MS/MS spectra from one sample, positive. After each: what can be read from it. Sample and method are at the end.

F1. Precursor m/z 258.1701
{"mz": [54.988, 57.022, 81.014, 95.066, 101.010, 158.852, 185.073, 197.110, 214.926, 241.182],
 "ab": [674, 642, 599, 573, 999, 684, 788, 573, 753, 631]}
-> Best ion formula, uncertain: C13H24NO4+. Much of the strong signal is not assigned to this ion. Retention time: 2.4 min.

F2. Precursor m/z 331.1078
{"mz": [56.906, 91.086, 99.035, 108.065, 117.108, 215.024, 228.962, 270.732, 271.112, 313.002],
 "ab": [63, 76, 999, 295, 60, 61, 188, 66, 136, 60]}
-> No formula scored well. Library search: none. Retention time: 2.4 min.

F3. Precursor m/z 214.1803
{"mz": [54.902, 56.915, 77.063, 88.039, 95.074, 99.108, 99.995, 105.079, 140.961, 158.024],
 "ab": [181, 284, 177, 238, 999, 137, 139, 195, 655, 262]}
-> Best ion formula, uncertain: C12H24NO2+. Retention time: 2.4 min.

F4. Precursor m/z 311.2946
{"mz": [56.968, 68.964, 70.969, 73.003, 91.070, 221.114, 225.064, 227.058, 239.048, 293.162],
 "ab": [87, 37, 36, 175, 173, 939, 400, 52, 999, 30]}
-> Best ion formula, uncertain: C20H39O2+. Much of the strong signal is not assigned to this ion. Retention time: 2.4 min.

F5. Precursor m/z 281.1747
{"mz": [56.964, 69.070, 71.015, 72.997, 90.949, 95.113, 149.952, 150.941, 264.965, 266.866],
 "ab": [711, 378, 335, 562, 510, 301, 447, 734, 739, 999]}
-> Best ion formula, uncertain: C16H25O4+. Much of the strong signal is not assigned to this ion. Retention time: 2.4 min.

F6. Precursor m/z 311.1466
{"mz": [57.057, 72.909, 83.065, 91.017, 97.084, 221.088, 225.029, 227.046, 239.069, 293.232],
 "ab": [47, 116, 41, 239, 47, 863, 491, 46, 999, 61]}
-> Best ion formula, uncertain: C14H24NaO6+. This ion alone may not settle the call. Much of the strong signal is not assigned to this ion. Retention time: 2.4 min.

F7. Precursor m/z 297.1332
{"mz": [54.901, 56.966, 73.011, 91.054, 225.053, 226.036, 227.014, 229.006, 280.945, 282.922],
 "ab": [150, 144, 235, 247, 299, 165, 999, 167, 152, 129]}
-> No formula scored well. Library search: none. Retention time: 2.4 min.

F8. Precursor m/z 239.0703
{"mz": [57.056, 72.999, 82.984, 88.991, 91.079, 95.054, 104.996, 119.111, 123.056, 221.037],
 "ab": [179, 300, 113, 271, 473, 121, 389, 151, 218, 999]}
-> Best ion formula, uncertain: C15H11O3+. A better scan would help confirm this. Much of the strong signal is not assigned to this ion. Retention time: 2.4 min.

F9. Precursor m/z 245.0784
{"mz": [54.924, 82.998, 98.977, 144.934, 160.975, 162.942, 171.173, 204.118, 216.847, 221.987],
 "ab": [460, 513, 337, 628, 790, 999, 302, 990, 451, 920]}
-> Best ion formula, uncertain: C12H14NaO4+. A better scan would help confirm this. Much of the strong signal is not assigned to this ion. Retention time: 2.4 min.

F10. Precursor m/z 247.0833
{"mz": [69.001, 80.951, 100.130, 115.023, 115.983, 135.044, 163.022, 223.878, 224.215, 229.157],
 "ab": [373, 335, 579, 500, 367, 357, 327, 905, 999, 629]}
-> No formula scored well. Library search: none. Retention time: 2.4 min.

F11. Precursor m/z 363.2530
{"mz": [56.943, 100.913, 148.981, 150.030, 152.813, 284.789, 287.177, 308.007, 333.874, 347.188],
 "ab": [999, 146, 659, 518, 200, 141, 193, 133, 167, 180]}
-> Best ion formula, uncertain: C22H35O4+. Much of the strong signal is not assigned to this ion. Retention time: 2.4 min.

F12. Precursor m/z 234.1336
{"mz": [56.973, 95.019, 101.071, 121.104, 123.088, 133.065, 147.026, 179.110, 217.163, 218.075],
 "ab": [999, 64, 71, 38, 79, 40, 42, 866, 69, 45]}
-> Best ion formula, uncertain: C10H20NO5+. This ion alone may not settle the call. Much of the strong signal is not assigned to this ion. Retention time: 2.4 min.

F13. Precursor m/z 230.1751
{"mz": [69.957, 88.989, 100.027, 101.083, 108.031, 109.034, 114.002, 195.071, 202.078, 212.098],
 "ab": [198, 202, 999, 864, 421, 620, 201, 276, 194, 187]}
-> Best ion formula, uncertain: C12H24NO3+. Much of the strong signal is not assigned to this ion. Retention time: 2.4 min.

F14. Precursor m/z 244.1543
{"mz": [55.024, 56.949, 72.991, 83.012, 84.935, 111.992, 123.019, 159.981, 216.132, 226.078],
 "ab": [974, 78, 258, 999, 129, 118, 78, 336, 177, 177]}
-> Best ion formula, uncertain: C12H22NO4+. Much of the strong signal is not assigned to this ion. Retention time: 2.4 min.

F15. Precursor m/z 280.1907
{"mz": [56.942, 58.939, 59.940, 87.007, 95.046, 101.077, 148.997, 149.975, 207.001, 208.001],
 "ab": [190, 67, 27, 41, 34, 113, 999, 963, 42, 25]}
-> Best ion formula, uncertain: C16H26NO3+. Much of the strong signal is not assigned to this ion. Retention time: 2.4 min.

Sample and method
Source: Homo sapiens
MS platform: Orbitrap Eclipse
Preparation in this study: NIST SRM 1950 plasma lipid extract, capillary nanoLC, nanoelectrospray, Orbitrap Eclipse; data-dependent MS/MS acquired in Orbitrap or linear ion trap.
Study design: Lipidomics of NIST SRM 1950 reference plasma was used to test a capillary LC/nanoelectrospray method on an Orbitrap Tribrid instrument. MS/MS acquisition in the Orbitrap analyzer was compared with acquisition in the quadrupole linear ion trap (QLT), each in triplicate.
Sample: material: plasma (NIST SRM 1950 reference material); method: MS/MS in quadrupole linear ion trap
Study: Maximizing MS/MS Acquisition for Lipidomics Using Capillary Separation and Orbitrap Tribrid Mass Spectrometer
Tags: lipidomics, nanoLC, tribrid instrument
